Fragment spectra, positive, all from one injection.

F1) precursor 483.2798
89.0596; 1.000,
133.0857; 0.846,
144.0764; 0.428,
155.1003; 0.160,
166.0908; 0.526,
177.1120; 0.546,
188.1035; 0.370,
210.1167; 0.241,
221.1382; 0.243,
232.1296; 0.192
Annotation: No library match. No confident formula. By mass alone: 89.0596 C4H9O2+. Possible markers: 89.0596 (polyethylene glycol unit). RT = 3.4 min

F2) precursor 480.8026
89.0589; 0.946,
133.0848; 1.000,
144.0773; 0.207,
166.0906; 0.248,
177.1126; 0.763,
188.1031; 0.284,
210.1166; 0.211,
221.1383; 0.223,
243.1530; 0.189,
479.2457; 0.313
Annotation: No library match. No confident formula. By mass alone: 89.0589 C4H9O2+. Possible markers: 89.0589 (polyethylene glycol unit). RT = 3.4 min

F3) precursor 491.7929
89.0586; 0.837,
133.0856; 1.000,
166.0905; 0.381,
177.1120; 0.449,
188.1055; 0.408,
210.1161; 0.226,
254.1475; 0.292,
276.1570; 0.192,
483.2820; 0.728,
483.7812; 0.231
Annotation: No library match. No confident formula. By mass alone: 89.0586 C4H9O2+. Possible markers: 89.0586 (polyethylene glycol unit). RT = 3.4 min

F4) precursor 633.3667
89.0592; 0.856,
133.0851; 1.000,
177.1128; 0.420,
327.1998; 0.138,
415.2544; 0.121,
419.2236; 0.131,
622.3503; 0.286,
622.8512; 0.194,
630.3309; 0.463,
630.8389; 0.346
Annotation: [M+H]+ of C28H56O15; best candidate, uncertain: COC(=O)CCOCCOCCOCCOCCOCCOCCOCCOCCOCCOCCOCCOCCO. A better scan would help confirm this. Confidence 0.59. RT = 3.4 min.
Peak assignments: 415.2544: C18H39O10+; 327.1998: C14H31O8+; 177.1128: C8H17O4+; 133.0851: C6H13O3+; 89.0592: C4H9O2+
Structure candidates for C28H56O15 [M+H]+, most likely first: COC(=O)CCOCCOCCOCCOCCOCCOCCOCCOCCOCCOCCOCCOCCO 59%; other 41%

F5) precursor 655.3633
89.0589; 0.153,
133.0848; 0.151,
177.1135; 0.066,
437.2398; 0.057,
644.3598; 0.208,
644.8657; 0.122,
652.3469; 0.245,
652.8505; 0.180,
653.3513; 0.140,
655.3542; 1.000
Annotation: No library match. No confident formula. By mass alone: 89.0589 C4H9O2+. Possible markers: 89.0589 (polyethylene glycol unit). RT = 3.4 min

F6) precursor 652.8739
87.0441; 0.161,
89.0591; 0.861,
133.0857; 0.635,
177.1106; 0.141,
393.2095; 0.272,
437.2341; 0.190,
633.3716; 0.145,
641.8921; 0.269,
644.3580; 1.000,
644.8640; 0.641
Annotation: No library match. No confident formula. By mass alone: 89.0591 C4H9O2+, 87.0441 C4H7O2+. Possible markers: 89.0591 (polyethylene glycol unit). RT = 3.4 min

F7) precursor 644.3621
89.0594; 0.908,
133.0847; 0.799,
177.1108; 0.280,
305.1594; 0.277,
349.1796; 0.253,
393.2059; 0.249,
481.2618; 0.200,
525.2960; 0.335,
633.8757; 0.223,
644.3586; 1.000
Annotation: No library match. No confident formula. By mass alone: 89.0594 C4H9O2+. Possible markers: 89.0594 (polyethylene glycol unit). RT = 3.4 min

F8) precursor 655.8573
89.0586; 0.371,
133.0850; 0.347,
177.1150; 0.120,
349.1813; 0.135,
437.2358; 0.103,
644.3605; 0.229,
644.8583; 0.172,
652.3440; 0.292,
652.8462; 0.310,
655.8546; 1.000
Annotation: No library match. No confident formula. By mass alone: 89.0586 C4H9O2+. Possible markers: 89.0586 (polyethylene glycol unit). RT = 3.4 min

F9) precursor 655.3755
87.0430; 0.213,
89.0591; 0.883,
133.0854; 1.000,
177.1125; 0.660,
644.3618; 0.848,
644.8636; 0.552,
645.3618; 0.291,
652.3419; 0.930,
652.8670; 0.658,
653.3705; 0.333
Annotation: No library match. No confident formula. By mass alone: 89.0591 C4H9O2+, 87.0430 C4H7O2+. Possible markers: 89.0591 (polyethylene glycol unit). RT = 3.4 min

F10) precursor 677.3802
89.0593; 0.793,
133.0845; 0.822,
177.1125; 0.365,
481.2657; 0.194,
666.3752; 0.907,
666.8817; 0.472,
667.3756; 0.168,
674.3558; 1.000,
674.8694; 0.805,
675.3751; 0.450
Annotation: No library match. No confident formula. By mass alone: 89.0593 C4H9O2+. Possible markers: 89.0593 (polyethylene glycol unit). RT = 3.4 min

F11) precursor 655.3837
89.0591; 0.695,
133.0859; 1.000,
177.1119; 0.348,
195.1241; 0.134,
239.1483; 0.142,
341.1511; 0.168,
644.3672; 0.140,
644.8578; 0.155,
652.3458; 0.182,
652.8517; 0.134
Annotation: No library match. No confident formula. By mass alone: 133.0859 C6H13O3+, 89.0591 C4H9O2+. Possible markers: 133.0859 (polyethylene glycol unit), 89.0591 (polyethylene glycol unit). RT = 3.5 min

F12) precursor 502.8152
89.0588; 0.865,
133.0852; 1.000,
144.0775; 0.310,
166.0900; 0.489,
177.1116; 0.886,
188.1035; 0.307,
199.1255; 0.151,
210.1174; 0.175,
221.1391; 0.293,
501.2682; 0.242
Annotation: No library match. No confident formula. By mass alone: 89.0588 C4H9O2+. Possible markers: 89.0588 (polyethylene glycol unit). RT = 3.5 min

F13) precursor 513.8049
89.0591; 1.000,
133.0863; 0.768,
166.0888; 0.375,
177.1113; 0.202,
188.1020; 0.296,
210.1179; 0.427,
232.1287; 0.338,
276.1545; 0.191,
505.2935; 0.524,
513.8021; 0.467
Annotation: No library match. No confident formula. By mass alone: 133.0863 C6H13O3+, 89.0591 C4H9O2+. Possible markers: 133.0863 (polyethylene glycol unit), 89.0591 (polyethylene glycol unit). RT = 3.5 min

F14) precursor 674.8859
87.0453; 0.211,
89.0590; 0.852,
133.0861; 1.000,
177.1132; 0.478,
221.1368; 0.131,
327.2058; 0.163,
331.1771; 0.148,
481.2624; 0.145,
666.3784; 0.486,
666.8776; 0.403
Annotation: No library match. No confident formula. By mass alone: 133.0861 C6H13O3+, 89.0590 C4H9O2+. Possible markers: 133.0861 (polyethylene glycol unit), 89.0590 (polyethylene glycol unit). RT = 3.5 min

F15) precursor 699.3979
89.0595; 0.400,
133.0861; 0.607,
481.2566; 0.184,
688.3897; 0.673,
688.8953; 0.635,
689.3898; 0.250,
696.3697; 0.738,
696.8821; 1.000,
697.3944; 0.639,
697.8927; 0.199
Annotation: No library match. No confident formula. By mass alone: 133.0861 C6H13O3+, 89.0595 C4H9O2+. Possible markers: 133.0861 (polyethylene glycol unit), 89.0595 (polyethylene glycol unit). RT = 3.5 min

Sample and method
Sample origin: Homo sapiens
Instrument: maXis impact HD
Study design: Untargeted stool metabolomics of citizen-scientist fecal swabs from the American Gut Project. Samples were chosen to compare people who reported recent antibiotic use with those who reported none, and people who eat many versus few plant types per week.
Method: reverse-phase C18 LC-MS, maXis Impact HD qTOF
Extract: 90% ethanol-water
Material: stool (fecal swab)
Title: American Gut Phase 1 - Metabolomics
Repository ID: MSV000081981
